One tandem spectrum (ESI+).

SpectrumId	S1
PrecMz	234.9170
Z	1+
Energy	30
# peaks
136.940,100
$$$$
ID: Probably not a sample metabolite as such: salt cluster ion, C2H6O6PK2+. A better scan would help confirm this. Confidence 0.95. RT = 12.0 min

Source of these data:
Organism or sample type: Mus musculus
MS platform: Thermo Q Exactive HF-X Orbitrap
Study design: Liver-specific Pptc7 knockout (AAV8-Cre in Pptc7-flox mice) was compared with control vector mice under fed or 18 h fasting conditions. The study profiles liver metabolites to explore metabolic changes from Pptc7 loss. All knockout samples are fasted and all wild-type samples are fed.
Extract: acetonitrile/methanol/water 4/4/2
Genotype: wild type
Material: Liver
Treatment: fed (control)
Method: HILIC positive mode
Dataset: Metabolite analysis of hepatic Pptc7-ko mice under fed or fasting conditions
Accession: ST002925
